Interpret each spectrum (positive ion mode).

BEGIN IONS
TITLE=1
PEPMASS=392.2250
97.0099 12 C5H5S+
107.0492 18 C7H7O+
137.0408 11 C8H9S+
138.0365 8 C7H8NS+
152.0512 12
161.0957 26 C11H13O+
166.0681 18 C9H12NS+
178.0699 9
180.0815 10
342.1863 22 C21H28NOS+ loss of CH6O2
357.2024 28
374.2146 31 C22H32NO2S+ loss of H2O
375.2198 9
392.2245 100 C22H34NO3S+ (precursor)
END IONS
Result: Tentative composition C22H34NO3S+. A better scan would help confirm this. Retention time: 222 s.

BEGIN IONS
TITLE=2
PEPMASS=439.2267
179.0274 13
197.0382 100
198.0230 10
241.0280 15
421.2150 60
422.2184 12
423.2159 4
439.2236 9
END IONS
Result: Mass differences fit H2O to 421.2150. Ranked ion formulas (unconfirmed): C22H35N2O5S+ (score 0.38, explains 84%). Retention time: 226 s.

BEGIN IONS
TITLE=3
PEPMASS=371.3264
95.0868 6
143.0840 5
268.2625 100 C17H34NO+
269.2653 14
269.3026 5
270.2639 4
333.1992 8
335.2181 24
336.2168 5
371.3226 9 C21H43N2O3+ (precursor)
END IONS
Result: Tentative composition C21H43N2O3+. A better scan would help confirm this. Retention time: 226 s.

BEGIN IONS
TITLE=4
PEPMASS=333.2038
105.0694 11 C8H9+
109.1004 11 C8H13+
119.0848 12 C9H11+
129.0697 10 C10H9+
135.0813 12 C9H11O+
141.0675 9
143.0857 10 C11H11+
149.0575 10 C7H10NaO2+
155.0829 8
159.1159 9 C12H15+
255.1736 10
299.1990 13
331.1877 14
333.2013 100 C18H30NaO4+ (precursor)
END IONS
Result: Tentative composition C18H30NaO4+. Retention time: 229 s.

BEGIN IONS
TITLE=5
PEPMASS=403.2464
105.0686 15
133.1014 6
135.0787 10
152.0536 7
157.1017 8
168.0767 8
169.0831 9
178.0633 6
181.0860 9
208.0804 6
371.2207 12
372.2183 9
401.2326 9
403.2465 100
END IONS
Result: Tentative composition C24H35O5+. A better scan would help confirm this. Retention time: 232 s.

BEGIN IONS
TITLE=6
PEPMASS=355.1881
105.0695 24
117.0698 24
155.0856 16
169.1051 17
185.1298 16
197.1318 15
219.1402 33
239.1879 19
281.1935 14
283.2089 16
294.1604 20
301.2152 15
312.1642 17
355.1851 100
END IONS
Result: Ion formula C20H28NaO4+; adduct and structure open. Retention time: 234 s.

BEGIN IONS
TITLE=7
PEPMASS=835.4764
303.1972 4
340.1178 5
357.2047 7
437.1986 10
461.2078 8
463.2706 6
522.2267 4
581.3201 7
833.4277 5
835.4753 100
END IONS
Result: C43H68N6NaO7S+; most likely C43H68N6O7S as [M+Na]+. No structure assigned. Another ion of the same compound would help confirm this. Retention time: 237 s.

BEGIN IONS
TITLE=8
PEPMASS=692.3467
114.0920 19 C6H12NO+
142.0862 44 C7H12NO2+
143.0893 8
216.1021 12 C13H14NO2+
242.1383 44
243.1420 9
327.1916 100 C16H27N2O5+
328.1929 25
329.1952 6
357.2013 26
358.2106 7
488.2749 73
489.2775 27
692.3430 13 C37H50N5O6S+ (precursor)
END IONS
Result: C37H50N5O6S+; most likely C37H49N5O6S as [M+H]+. No structure assigned. Another ion of the same compound would help confirm this. Retention time: 242 s.

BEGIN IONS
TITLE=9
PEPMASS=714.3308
164.1042 3 C8H15NNaO+
168.1007 3
182.0788 2 C7H13NNaO3+
190.0835 2 C9H13NNaO2+
208.0932 1
282.1327 1
295.1605 1
465.1899 1
482.2639 5
483.2690 1
555.2394 11
556.2420 4
557.2485 1
714.3313 100 C37H49N5NaO6S+ (precursor)
END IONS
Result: C37H49N5NaO6S+; most likely C37H49N5O6S as [M+Na]+. No structure assigned. Retention time: 243 s.

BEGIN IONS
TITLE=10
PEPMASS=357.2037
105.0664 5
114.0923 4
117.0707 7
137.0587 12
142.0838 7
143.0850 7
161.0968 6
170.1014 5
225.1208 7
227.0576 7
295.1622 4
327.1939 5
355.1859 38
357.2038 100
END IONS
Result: Tentative composition C20H30NaO4+. Retention time: 244 s.

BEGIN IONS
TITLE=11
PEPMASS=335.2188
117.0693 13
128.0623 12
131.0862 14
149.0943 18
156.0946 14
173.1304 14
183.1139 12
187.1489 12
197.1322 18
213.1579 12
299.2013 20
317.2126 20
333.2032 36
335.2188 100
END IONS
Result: Tentative composition C18H32NaO4+. A better scan would help confirm this. Retention time: 246 s.

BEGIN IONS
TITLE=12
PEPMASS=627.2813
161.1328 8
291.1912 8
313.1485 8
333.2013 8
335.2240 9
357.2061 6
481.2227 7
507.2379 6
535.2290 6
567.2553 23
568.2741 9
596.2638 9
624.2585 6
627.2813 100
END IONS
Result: Mass differences fit C6H10O4 to 481.2227. Fragments with one fitting formula: 161.1328 C12H17+. Retention time: 249 s.

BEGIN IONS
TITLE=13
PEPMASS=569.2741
409.1964 5
413.2038 6 C30H25N2+
421.1861 6 C23H25N4O4+
424.2202 8 C24H30N3O4+
438.2290 5 C26H32NO5+
469.2632 5 C31H35NO3+•
481.2583 8 C30H33N4O2+ loss of C3H4O3
509.2502 19
510.2621 8
542.2856 7
554.2513 8 C32H34N4O5+•
567.2629 11
569.2740 100 C33H37N4O5+ (precursor)
END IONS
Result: Tentative composition C33H37N4O5+. A better scan would help confirm this. Retention time: 252 s.
Structure candidates for C33H36N4O5 [M+H]+, most likely first: C=Cc1c2[nH]c(c1C)C=C1NC(Cc3[nH]c(c(CCC(=O)O)c3C)C=c3[nH]c(c(C)c3CCC(=O)O)=C2)C(C)=C1C=O, p=0.10 | something else, p=0.90

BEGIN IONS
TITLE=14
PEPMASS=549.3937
105.0701 14 C8H9+
107.0863 13 C8H11+
119.0835 15
133.1005 13 C10H13+
135.1143 18
145.0999 15
147.1167 16 C11H15+
157.0997 12
181.0992 12
275.1995 63 C18H27O2+
276.2040 13
513.3735 15 C36H49O2+ loss of 2 H2O
531.3816 12 C36H51O3+ loss of H2O
549.3934 100 C36H53O4+ (precursor)
END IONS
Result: Tentative composition C36H53O4+. Retention time: 257 s.

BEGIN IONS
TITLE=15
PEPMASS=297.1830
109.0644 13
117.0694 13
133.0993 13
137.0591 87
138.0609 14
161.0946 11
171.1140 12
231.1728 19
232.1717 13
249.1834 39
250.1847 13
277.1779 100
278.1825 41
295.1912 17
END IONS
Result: Ion formula C18H26NaO2+; adduct and structure open. Another ion of the same compound would help confirm this. Retention time: 258 s.

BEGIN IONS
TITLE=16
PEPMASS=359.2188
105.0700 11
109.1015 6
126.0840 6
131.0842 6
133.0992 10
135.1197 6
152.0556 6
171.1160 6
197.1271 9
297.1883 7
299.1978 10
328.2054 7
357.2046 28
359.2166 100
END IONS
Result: Tentative composition C20H32NaO4+. Retention time: 260 s.

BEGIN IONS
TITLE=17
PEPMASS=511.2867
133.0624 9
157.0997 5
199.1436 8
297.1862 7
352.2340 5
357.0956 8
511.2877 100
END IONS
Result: Tentative composition C25H44NaO9+. Another ion of the same compound would help confirm this. Retention time: 266 s.

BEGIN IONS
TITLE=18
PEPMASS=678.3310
114.0908 15 C6H12NO+
134.0971 30 C9H12N+
142.0873 33
242.1384 75
285.1772 25 C9H25N4O6+
313.1739 11
327.1853 15
366.1625 14 C21H24N3OS+
385.2339 11
474.2609 100
475.2628 32
533.2320 15 C32H37O5S+
593.2579 14 C35H37N4O3S+ loss of CH11NO3
675.3829 10
END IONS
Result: C36H48N5O6S+; most likely C36H47N5O6S as [M+H]+. No structure assigned. Retention time: 268 s.

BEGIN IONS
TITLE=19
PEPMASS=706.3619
109.1005 12 C8H13+
114.0897 19
128.1043 8
142.0857 56 C7H12NO2+
187.1124 8 C13H15O+
256.1535 21 C13H22NO4+
341.2068 100 C17H29N2O5+
342.2088 17
353.2044 8
413.2226 11 C27H29N2O2+
502.2890 46 C27H40N3O6+
503.2949 29 C36H39O2+
504.2949 8
706.3608 12 C41H48N5O6+ (precursor)
END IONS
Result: Tentative composition C41H48N5O6+. Another ion of the same compound would help confirm this. Retention time: 271 s.

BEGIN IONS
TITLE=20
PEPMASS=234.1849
104.0491 4 C7H6N+
105.0334 35 C7H5O+
122.0592 5 C7H8NO+
172.0941 4
178.1237 8 C11H16NO+ loss of C4H8
217.1989 3
234.1848 100 C15H24NO+ (precursor)
END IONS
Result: Tentatively N,N-dibutylbenzamide, CCCCN(CCCC)C(=O)c1ccccc1 (C15H23NO, [M+H]+). Class: Benzene and substituted derivatives. Retention time: 271 s.
Structure candidates for C15H23NO [M+H]+, most likely first: N,N-dibutylbenzamide, CCCCN(CCCC)C(=O)c1ccccc1, p=0.50 | something else, p=0.50

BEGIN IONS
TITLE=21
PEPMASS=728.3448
178.1181 2 C6H16N3O3+
182.0789 7 C7H13NNaO3+
182.1200 4
191.1452 2
303.2048 2
309.1508 2 C23H19N+•
419.1648 2 C29H23O3+
421.2355 2
473.2019 2 C26H30N2NaO5+
496.2809 5
555.2558 2
569.2548 10
570.2603 3
728.3433 100 C41H47N5NaO6+ (precursor)
END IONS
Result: Tentative composition C41H47N5NaO6+. A better scan would help confirm this. Retention time: 271 s.

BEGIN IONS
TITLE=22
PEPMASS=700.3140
156.0747 6 C4H11N3NaO2+
181.0924 6 C4H13N4O4+
280.1315 6
357.2086 6
388.1486 5
389.1504 5
469.1714 22
470.1643 9
471.1612 8
485.1668 8
541.2280 12
542.2205 13
697.4099 6
700.3157 100 C36H47N5NaO6S+ (precursor)
END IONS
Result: Tentative composition C36H47N5NaO6S+. A better scan would help confirm this. Retention time: 272 s.

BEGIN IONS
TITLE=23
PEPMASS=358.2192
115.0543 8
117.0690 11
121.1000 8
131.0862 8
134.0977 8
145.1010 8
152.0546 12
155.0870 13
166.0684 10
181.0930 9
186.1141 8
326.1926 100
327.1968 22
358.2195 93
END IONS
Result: Mass differences fit CH4O to 326.1926. Fragments with one fitting formula: 145.1010 C11H13+, 131.0862 C10H11+, 115.0543 C9H7+. Retention time: 277 s.

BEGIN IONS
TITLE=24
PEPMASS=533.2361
137.0920 4
161.0916 5
243.0982 6 C13H16NaO3+
285.1811 4 C17H26NaO2+
337.1746 12
353.1740 7 C20H26NaO4+
369.2016 5 C21H30NaO4+
397.1989 22
413.1938 8
445.2187 6 C23H34NaO7+ loss of C3H4O3
446.2219 5
473.2130 16 C24H34NaO8+ loss of C2H4O2
474.2196 7 C24H35NaO8+•
533.2371 100 C26H38NaO10+ (precursor)
END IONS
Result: Tentative composition C26H38NaO10+. Retention time: 281 s.

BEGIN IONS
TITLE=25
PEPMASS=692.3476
114.0914 34 C6H12NO+
142.0865 100 C7H12NO2+
143.0893 7
168.1015 6 C9H14NO2+
216.1009 11 C13H14NO2+
242.1389 89
243.1409 13
327.1917 91 C16H27N2O5+
328.1926 18
488.2754 70
489.2766 27
490.2809 7
692.3457 16 C37H50N5O6S+ (precursor)
END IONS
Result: C37H50N5O6S+; most likely C37H49N5O6S as [M+H]+. No structure assigned. Another ion of the same compound would help confirm this. Retention time: 284 s.

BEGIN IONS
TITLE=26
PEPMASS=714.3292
164.1062 1 C10H14NO+
168.1016 2 C9H14NO2+
182.0787 3 C7H13NNaO3+
224.1096 1 C12H18NOS+
246.1571 2
325.1834 1
367.1801 1
380.2141 1
482.2602 3
555.2393 12
556.2403 5
557.2344 2
630.3297 1
714.3287 100 C37H49N5NaO6S+ (precursor)
END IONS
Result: C37H49N5NaO6S+; most likely C37H49N5O6S as [M+Na]+. No structure assigned. Retention time: 284 s.

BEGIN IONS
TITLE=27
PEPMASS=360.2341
105.0689 12 C8H9+
117.0696 6 C9H9+
119.0832 7
140.0523 15 C7H10NS+
152.0522 9 C8H10NS+
154.0681 8 C8H12NS+
157.1014 8 C12H13+
166.0657 10 C12H8N+
180.0878 7
186.1119 10
326.1939 9 C21H28NS+ loss of CH6O
327.1989 9
358.2160 11
360.2355 100 C22H34NOS+ (precursor)
END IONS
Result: C22H34NOS+; most likely C22H33NOS as [M+H]+. No structure assigned. Retention time: 287 s.
Structure candidates for C22H33NOS [M+H]+, most likely first: Curacin D, C=CCC(CCC=CC=CCCC=CC1CSC(C2CC2C)=N1)OC, p=0.46 | C=CCC(O)CCC(C)=CC=CCCC=CC1CSC(C2CC2C)=N1, p=0.05 | C=CCC(CCC(C)=CC=CCCC=CC1CSC(C2CC2)=N1)OC, p=0.04 | something else, p=0.45

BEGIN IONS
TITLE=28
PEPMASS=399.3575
296.2946 100 C19H38NO+
297.2972 30
399.3564 11 C23H47N2O3+ (precursor)
END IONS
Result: Likely pendecamaine, CCCCCCCCCCCCCCCC(=O)NCCC[N+](C)(C)CC(=O)[O-] or a close isomer (C23H46N2O3, [M+H]+). Class: Carboxylic acids and derivatives. Retention time: 298 s.
Structure candidates for C23H46N2O3 [M+H]+, most likely first: pendecamaine, CCCCCCCCCCCCCCCC(=O)NCCC[N+](C)(C)CC(=O)[O-], p=0.80 | something else, p=0.20

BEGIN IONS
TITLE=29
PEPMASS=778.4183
318.2490 5 C14H32N5O3+
389.1940 5
518.3262 8
549.2847 6
550.2734 7
581.3073 11
582.3178 8
776.4330 7
778.4193 100 C40H61N5NaO7S+ (precursor)
END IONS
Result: C40H61N5NaO7S+; most likely C40H61N5O7S as [M+Na]+. No structure assigned. Another ion of the same compound would help confirm this. Retention time: 314 s.

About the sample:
Organism or sample type: Cyanobacteria
MS platform: maXis
Dataset: Cyanobacteria Plate 32 33 34
